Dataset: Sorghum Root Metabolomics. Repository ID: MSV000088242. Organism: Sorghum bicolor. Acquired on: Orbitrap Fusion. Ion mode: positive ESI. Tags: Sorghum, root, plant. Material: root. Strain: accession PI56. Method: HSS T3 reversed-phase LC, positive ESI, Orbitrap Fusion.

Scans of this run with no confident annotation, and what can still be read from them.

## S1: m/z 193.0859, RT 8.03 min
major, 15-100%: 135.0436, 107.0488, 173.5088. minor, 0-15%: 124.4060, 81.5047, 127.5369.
Composition C11H13O3+; not identified further. Confidence 1.00.
Candidates for C11H12O3 [M+H]+, with the chance of each: Piperonyl acetone, CC(=O)CCc1ccc2c(c1)OCO2 (0.31); 2,2-dimethyl-4H-1,3-benzodioxine-6-carbaldehyde, CC1(C)OCc2cc(C=O)ccc2O1 (0.04); other (0.65)
Annotated peaks: 107.0488 = C7H7O+; 135.0436 = C8H7O2+

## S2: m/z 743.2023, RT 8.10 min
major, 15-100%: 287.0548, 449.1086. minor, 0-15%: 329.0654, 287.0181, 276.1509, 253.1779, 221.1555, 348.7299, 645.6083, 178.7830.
[M]+ of C32H39O20; a weak lead is Cyanidin-3-O-sambubioside-5-O-glucoside, OCC1OC(Oc2cc(O)cc3[o+]c(-c4ccc(O)c(O)c4)c(OC4OC(CO)C(O)C(O)C4OC4OCC(O)C(O)C4O)cc23)C(O)C(O)C1O or something close to it. Confidence 0.64.
Candidates for C32H39O20 [M]+, with the chance of each: Cyanidin-3-O-sambubioside-5-O-glucoside, OCC1OC(Oc2cc(O)cc3[o+]c(-c4ccc(O)c(O)c4)c(OC4OC(CO)C(O)C(O)C4OC4OCC(O)C(O)C4O)cc23)C(O)C(O)C1O (0.22); other (0.78)
Annotated peaks: 287.0548 = C15H11O6+; 329.0654 = C17H13O7+

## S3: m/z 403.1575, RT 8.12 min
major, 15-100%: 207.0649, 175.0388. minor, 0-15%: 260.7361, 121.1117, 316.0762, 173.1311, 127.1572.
Likely formula C16H28O10 ([M+Na]+, ion C16H28NaO10+). This scan alone may not settle the call. Confidence 0.92.
Annotated peaks: 173.1311 = C13H17+; 175.0388 = C10H7O3+; 207.0649 = C11H11O4+

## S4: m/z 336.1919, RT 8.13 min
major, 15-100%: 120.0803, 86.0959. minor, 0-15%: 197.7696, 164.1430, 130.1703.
Likely formula C17H25N3O4 ([M+H]+, ion C17H26N3O4+). Confidence 0.71.
Candidates for C17H25N3O4 [M+H]+, with the chance of each: Leu-Phe-Gly, CC(C)CC(N)C(=O)NC(Cc1ccccc1)C(=O)NCC(=O)O (0.12); Gly-Leu-Phe, CC(C)CC(NC(=O)CN)C(=O)NC(Cc1ccccc1)C(=O)O (0.08); Leu-Gly-Phe, CC(C)CC(N)C(=O)NCC(=O)NC(Cc1ccccc1)C(=O)O (0.07); Phe-Ile-Gly, CCC(C)C(NC(=O)C(N)Cc1ccccc1)C(=O)NCC(=O)O (0.05); Phe-Gly-Ile, CCC(C)C(NC(=O)CNC(=O)C(N)Cc1ccccc1)C(=O)O (0.05); other (0.63)
Annotated peaks: 86.0959 = C5H12N+; 120.0803 = C8H10N+; 164.1430 = C11H18N+

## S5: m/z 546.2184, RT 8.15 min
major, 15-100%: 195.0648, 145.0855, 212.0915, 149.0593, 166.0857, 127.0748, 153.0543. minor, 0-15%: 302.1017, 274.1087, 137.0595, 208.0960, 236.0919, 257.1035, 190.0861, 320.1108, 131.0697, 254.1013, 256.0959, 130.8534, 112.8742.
Likely formula C24H35NO13 ([M+H]+, ion C24H36NO13+). Confidence 0.80.
Annotated peaks: 127.0748 = C7H11O2+; 131.0697 = C6H11O3+; 137.0595 = C8H9O2+; 145.0855 = C7H13O3+; 149.0593 = C9H9O2+; 153.0543 = C8H9O3+; 166.0857 = C9H12NO2+; 190.0861 = C11H12NO2+; 195.0648 = C10H11O4+; 208.0960 = C11H14NO3+; 212.0915 = C10H14NO4+; 236.0919 = C12H14NO4+; 254.1013 = C12H16NO5+; 256.0959 = C15H14NO3+

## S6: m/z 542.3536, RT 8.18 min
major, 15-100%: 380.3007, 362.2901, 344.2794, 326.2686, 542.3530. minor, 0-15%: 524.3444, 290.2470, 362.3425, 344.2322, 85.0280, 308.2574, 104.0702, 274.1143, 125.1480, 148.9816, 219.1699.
Likely formula C25H51NO11 ([M+H]+, ion C25H52NO11+). Confidence 0.93.
Annotated peaks: 344.2794 = C19H38NO4+; 362.2901 = C19H40NO5+; 542.3530 = precursor

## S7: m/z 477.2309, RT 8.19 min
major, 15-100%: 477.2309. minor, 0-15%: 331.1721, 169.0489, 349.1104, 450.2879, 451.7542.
Likely formula C20H38O11 ([M+Na]+, ion C20H38NaO11+). Confidence 0.82.
Annotated peaks: 169.0489 = C8H9O4+; 331.1721 = C14H28NaO7+; 349.1104 = C12H22NaO10+; 477.2309 = precursor

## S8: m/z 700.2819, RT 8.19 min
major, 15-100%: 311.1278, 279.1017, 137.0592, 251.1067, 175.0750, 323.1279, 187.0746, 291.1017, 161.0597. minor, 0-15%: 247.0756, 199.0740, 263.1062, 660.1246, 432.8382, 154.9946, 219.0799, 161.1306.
Composition C32H46NO16+; not identified further. Confidence 1.00.
Annotated peaks: 137.0592 = C8H9O2+; 161.0597 = C10H9O2+; 175.0750 = C11H11O2+; 187.0746 = C12H11O2+; 199.0740 = C13H11O2+; 219.0799 = C16H11O+; 251.1067 = C17H15O2+; 263.1062 = C18H15O2+; 279.1017 = C18H15O3+; 291.1017 = C19H15O3+

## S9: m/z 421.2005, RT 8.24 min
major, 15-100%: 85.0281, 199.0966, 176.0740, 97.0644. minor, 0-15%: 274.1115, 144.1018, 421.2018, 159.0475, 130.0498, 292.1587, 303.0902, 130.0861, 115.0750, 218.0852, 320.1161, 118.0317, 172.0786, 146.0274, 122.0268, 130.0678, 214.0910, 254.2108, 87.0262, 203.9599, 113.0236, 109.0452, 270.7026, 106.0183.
Likely formula C18H32N2O7S ([M+H]+, ion C18H33N2O7S+). Class: Carboxylic acids and derivatives. Confidence 0.88.
Candidates for C18H32N2O7S [M+H]+, with the chance of each: CCCC(CC(=O)OC(CC(=O)[O-])C[N+](C)(C)C)SCC(NC(C)=O)C(=O)O (in silico) (0.18); other (0.82)
Annotated peaks: 85.0281 = C4H5O2+; 97.0644 = C6H9O+; 115.0750 = C6H11O2+; 130.0498 = C5H8NO3+; 130.0861 = C6H12NO2+; 144.1018 = C7H14NO2+; 159.0475 = C7H11O2S+; 176.0740 = C7H14NO2S+; 199.0966 = C10H15O4+; 320.1161 = C13H22NO6S+; 421.2018 = precursor

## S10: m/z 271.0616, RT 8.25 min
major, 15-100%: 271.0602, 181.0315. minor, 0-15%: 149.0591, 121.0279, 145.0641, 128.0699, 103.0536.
Low-mass fragments fit 103.0536 C8H7+.

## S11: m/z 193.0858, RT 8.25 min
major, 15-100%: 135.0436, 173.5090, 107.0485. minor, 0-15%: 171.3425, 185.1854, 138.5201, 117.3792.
Likely formula C11H12O3 ([M+H]+, ion C11H13O3+). Confidence 0.93.
Candidates for C11H12O3 [M+H]+, with the chance of each: Helional, CC(C=O)Cc1ccc2c(c1)OCO2 (0.26); Piperonyl acetone, CC(=O)CCc1ccc2c(c1)OCO2 (0.05); other (0.69)
Annotated peaks: 107.0485 = C7H7O+; 135.0436 = C8H7O2+

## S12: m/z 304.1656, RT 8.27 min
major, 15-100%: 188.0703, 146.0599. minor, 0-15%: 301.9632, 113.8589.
Likely formula C16H21N3O3 ([M+H]+, ion C16H22N3O3+). Confidence 0.88.
Candidates for C16H21N3O3 [M+H]+, with the chance of each: Val-trp, CC(C)C(N)C(=O)NC(Cc1c[nH]c2ccccc12)C(=O)O (0.13); other (0.87)
Annotated peaks: 146.0599 = C9H8NO+; 188.0703 = C11H10NO2+

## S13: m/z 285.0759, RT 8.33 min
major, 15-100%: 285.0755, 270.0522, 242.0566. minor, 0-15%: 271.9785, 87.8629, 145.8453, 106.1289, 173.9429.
Likely formula C16H12O5 ([M+H]+, ion C16H13O5+). Confidence 0.75.
Candidates for C16H13O5 [M]+, with the chance of each: 2-(3-hydroxy-4-methoxyphenyl)chromenylium-5,7-diol, COc1ccc(-c2ccc3c(O)cc(O)cc3[o+]2)cc1O (0.11); other (0.89)
Annotated peaks: 242.0566 = C14H10O4+•; 270.0522 = C15H10O5+•; 285.0755 = precursor

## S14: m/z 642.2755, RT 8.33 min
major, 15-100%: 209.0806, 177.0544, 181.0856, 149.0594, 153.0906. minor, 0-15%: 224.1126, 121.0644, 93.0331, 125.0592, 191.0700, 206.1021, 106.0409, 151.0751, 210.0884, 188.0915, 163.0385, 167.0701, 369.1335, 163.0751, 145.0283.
Likely formula C30H40O14 ([M+NH4]+, ion C30H44NO14+). Confidence 0.90.
Annotated peaks: 93.0331 = C6H5O+; 121.0644 = C8H9O+; 125.0592 = C7H9O2+; 149.0594 = C9H9O2+; 153.0906 = C9H13O2+; 177.0544 = C10H9O3+; 181.0856 = C10H13O3+; 209.0806 = C11H13O4+; 224.1126 = C8H18NO6+

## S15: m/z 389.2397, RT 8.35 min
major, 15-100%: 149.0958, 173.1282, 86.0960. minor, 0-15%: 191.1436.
Likely formula C17H32N4O6 ([M+H]+, ion C17H33N4O6+). Class: Polypeptides. Confidence 0.78.
Annotated peaks: 86.0960 = C5H12N+; 149.0958 = C10H13O+; 173.1282 = C8H17N2O2+

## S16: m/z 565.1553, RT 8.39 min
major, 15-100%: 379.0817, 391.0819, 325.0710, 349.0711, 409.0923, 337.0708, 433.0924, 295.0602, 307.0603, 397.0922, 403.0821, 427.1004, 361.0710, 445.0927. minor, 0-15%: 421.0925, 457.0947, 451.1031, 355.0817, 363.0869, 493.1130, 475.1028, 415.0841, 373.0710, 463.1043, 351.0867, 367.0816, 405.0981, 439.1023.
Composition C26H29O14+; not identified further.

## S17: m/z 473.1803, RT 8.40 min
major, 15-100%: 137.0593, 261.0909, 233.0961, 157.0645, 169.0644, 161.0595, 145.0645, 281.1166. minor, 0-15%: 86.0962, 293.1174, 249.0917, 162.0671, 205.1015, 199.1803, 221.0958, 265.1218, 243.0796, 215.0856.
Low-mass fragments fit 137.0593 C8H9O2+, 86.0962 C5H12N+.

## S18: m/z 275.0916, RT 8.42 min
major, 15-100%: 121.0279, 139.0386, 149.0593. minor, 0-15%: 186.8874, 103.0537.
Tentatively Afzelechin, Oc1ccc(C2Oc3cc(O)cc(O)c3CC2O)cc1 (C15H14O5, [M+H]+). Class: Flavonoids. Confidence 0.58.
Candidates for C15H14O5 [M+H]+, with the chance of each: Afzelechin, Oc1ccc(C2Oc3cc(O)cc(O)c3CC2O)cc1 (0.58); Luteoliflavan, Oc1cc(O)c2c(c1)OC(c1ccc(O)c(O)c1)CC2 (0.06); 3-(2,4,6-trihydroxyphenyl)-1-(4-hydroxyphenyl)-propan-1-one, O=C(CCc1c(O)cc(O)cc1O)c1ccc(O)cc1 (0.05); other (0.31)
Annotated peaks: 103.0537 = C8H7+; 121.0279 = C7H5O2+; 139.0386 = C7H7O3+; 149.0593 = C9H9O2+

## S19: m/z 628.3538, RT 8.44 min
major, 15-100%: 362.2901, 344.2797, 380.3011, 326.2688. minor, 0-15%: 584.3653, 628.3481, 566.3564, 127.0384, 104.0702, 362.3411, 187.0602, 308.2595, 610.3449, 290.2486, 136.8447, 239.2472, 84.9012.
Ion formula probably C28H54NO14+.
